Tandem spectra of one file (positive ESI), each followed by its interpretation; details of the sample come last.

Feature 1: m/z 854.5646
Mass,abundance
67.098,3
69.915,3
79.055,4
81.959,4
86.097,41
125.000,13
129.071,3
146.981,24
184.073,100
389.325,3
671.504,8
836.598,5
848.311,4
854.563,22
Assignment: Best ion formula, uncertain: C48H82NNaO8P+. Another ion of the same compound would help confirm this. Observed at 9.1 min.

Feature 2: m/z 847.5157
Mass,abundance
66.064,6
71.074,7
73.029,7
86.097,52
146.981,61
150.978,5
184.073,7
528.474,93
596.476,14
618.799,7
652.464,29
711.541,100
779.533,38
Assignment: Fragments with one fitting formula: 86.097 C5H12N+, 73.029 C3H5O2+. No confident formula. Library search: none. Observed at 9.1 min.

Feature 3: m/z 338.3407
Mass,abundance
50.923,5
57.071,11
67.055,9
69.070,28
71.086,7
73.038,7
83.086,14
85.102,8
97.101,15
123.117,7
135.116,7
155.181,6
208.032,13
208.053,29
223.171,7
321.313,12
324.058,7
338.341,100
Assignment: Fragments with one fitting formula: 97.101 C7H13+, 83.086 C6H11+, 69.070 C5H9+, 67.055 C5H7+, 57.071 C4H9+. No confident formula. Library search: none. Observed at 9.2 min.

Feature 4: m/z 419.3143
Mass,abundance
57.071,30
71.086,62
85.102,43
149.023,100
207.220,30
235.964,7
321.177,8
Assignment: Candidate ion formulas, none certain: C26H43O4+ (score 0.84, explains 73%). If right, neutral C26H42O4, [M+H]+. Under C26H43O4+: peaks explained: 149.023 C8H5O3+, 85.102 C6H13+, 71.086 C5H11+. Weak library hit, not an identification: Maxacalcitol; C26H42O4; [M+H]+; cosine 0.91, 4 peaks. Observed at 9.2 min.

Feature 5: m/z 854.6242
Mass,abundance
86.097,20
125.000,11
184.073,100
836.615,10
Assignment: Neutral losses: H2O to 836.615. Fragments with one fitting formula: 86.097 C5H12N+. No confident formula. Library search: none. Observed at 9.2 min.

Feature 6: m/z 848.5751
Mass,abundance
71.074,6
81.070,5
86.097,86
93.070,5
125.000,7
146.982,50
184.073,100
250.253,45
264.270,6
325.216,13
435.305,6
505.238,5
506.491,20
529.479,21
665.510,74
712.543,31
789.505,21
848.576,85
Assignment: Neutral losses: C3H9N to 789.505. Main product ions: 789.505 C43H75NaO9P+, 665.510 C43H70O3P+, 506.491 C31H65NNaO2+, 250.253 C17H32N+, 146.982 C2H5NaO4P+, 86.097 C5H12N+. Best ion formula, uncertain: C46H84NNaO9P+. Likely class: Glycerophospholipids. Observed at 9.3 min.

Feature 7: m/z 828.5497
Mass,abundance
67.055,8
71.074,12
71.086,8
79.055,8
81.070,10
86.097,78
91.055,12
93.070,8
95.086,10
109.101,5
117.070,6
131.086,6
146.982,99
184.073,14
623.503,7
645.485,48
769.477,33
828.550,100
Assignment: Neutral losses: C3H9N to 769.477. Peaks explained: 769.477 C43H71NaO8P+, 146.982 C2H5NaO4P+, 91.055 C7H7+, 86.097 C5H12N+. C46H80NNaO8P+; most likely C46H80NO8P as [M+Na]+. No structure assigned. Likely class: Glycerophospholipids. Observed at 9.9 min.

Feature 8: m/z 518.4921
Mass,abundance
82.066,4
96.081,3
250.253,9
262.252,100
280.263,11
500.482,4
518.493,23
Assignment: Fragment formulas: 280.263 C18H34NO+, 250.253 C17H32N+. The ion is C34H64NO2+. Observed at 10.2 min.

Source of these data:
Organism or sample type: Homo sapiens
Acquired on: Q-Exactive HF
Study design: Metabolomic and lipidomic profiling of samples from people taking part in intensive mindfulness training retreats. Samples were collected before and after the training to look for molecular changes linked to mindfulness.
Run details: treatment: after mindfulness training; time: after training
Project: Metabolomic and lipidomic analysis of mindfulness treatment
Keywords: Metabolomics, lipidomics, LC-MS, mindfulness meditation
